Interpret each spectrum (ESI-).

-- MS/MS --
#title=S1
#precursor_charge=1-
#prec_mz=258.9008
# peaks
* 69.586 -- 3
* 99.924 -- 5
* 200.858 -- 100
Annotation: Likely inorganic or metal-containing ion. A better scan would help confirm this. Estimated probability 0.78. Observed at 5.1 min. CE 21.5.

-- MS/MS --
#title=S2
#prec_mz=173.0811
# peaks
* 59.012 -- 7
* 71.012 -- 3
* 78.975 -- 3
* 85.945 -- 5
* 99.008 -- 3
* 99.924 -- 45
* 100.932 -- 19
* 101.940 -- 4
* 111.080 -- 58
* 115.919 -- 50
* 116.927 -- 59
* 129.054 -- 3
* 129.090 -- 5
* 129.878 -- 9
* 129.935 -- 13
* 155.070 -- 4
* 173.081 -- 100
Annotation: Likely inorganic or metal-containing ion. Estimated probability 0.80. Observed at 5.1 min. CE 21.5.

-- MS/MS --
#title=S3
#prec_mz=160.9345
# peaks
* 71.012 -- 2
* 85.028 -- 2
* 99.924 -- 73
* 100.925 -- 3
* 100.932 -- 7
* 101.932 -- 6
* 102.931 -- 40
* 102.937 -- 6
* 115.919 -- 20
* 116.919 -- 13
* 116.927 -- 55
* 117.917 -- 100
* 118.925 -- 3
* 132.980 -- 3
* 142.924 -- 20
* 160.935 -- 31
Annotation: Likely inorganic or metal-containing ion. Estimated probability 0.80. The spectrum may be mixed. Observed at 5.0 min. CE 21.5.

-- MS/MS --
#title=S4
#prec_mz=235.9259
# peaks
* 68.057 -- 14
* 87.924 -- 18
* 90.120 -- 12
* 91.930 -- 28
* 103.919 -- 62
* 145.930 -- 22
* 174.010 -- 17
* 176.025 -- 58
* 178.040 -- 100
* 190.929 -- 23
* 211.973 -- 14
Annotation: Likely inorganic or metal-containing ion. A better scan would help confirm this. Estimated probability 0.78. Observed at 5.1 min. CE 21.5.

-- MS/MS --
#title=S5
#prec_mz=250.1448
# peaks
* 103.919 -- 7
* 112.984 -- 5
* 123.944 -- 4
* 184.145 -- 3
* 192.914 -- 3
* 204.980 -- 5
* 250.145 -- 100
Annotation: Likely inorganic or metal-containing ion. Estimated probability 0.80. Observed at 5.1 min. CE 21.5.

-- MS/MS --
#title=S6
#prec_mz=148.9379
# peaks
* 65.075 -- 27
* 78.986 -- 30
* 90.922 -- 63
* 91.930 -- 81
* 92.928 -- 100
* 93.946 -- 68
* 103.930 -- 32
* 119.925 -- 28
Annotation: Likely inorganic or metal-containing ion. Estimated probability 0.80. The spectrum may be mixed. Observed at 5.0 min. CE 21.5.

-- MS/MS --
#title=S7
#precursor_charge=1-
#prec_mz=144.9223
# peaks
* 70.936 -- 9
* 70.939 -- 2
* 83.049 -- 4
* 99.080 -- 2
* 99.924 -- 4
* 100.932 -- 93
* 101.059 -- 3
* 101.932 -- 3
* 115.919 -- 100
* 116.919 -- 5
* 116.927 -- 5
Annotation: Likely inorganic or metal-containing ion. Estimated probability 0.80. Observed at 5.0 min. CE 21.5.

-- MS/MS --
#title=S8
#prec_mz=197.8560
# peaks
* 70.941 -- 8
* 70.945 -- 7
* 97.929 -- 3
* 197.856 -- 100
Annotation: Likely inorganic or metal-containing ion. Estimated probability 0.80. Observed at 5.0 min. CE 21.5.

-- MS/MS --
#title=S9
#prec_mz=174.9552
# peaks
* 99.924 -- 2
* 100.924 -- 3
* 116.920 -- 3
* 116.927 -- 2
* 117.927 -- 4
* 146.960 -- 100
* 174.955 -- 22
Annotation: Likely inorganic or metal-containing ion. Estimated probability 0.80. Observed at 5.0 min. CE 21.5.

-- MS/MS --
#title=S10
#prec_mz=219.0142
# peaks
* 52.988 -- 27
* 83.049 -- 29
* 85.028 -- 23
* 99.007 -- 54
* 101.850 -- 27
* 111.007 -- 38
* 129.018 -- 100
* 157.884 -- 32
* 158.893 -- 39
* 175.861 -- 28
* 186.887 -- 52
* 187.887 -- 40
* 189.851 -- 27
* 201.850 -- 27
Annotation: Likely inorganic or metal-containing ion. Estimated probability 0.80. The spectrum may be mixed. Observed at 5.0 min. CE 21.5.

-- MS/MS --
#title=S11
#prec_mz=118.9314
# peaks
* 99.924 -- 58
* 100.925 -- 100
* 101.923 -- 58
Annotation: Likely inorganic or metal-containing ion. Estimated probability 0.80. The spectrum may be mixed. Observed at 5.1 min. CE 21.5.

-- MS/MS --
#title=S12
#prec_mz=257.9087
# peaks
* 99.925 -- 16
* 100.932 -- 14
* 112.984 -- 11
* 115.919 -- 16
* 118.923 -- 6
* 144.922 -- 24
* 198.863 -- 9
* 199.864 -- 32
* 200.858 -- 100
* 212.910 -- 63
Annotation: Likely inorganic or metal-containing ion. Estimated probability 0.80. Observed at 5.0 min. CE 21.5.

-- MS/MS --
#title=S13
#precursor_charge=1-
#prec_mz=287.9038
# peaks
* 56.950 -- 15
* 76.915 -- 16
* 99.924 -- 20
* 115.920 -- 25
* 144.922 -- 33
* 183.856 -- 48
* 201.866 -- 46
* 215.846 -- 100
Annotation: Likely inorganic or metal-containing ion. Estimated probability 0.80. Observed at 5.1 min. CE 21.5.

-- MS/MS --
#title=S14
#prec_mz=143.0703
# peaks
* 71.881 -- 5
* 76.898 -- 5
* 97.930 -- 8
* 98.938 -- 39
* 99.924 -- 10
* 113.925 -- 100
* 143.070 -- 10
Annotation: Likely inorganic or metal-containing ion. Estimated probability 0.80. The spectrum may be mixed. Observed at 5.1 min. CE 21.5.

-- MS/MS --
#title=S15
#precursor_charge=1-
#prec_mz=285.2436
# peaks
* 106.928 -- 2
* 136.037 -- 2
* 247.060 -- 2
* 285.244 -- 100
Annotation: Best ion formula, uncertain: C17H33O3-. A better scan would help confirm this. Observed at 5.1 min. CE 21.5.

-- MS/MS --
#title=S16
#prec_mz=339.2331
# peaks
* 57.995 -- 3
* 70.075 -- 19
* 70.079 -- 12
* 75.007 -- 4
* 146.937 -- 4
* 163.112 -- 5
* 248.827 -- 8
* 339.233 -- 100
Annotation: Ion formula C23H31O2-; adduct and structure open. A better scan would help confirm this. Observed at 5.0 min. CE 21.5.

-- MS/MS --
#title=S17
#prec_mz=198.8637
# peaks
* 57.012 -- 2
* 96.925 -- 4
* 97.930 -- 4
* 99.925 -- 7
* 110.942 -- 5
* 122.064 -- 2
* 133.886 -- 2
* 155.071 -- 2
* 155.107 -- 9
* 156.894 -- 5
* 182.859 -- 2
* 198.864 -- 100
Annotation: Likely inorganic or metal-containing ion. Estimated probability 0.80. Observed at 5.0 min. CE 21.5.

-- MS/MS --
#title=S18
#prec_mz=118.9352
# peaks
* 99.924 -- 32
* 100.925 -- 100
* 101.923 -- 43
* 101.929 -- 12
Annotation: Likely inorganic or metal-containing ion. A better scan would help confirm this. Estimated probability 0.78. The spectrum may be mixed. Observed at 5.0 min. CE 21.5.

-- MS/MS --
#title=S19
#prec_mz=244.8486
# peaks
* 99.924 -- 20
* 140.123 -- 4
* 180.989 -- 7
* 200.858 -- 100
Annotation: Likely inorganic or metal-containing ion. A better scan would help confirm this. Estimated probability 0.78. Observed at 5.1 min. CE 21.5.

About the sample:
Species: Solanum lycopersicum
MS platform: Thermo Q Exactive Plus Orbitrap
Extract: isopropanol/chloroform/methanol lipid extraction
Strain: Moneymaker
Material: roots
Treatment: hypoxia (48 h waterlogging)
Method: C30 reversed phase, negative mode
Sample: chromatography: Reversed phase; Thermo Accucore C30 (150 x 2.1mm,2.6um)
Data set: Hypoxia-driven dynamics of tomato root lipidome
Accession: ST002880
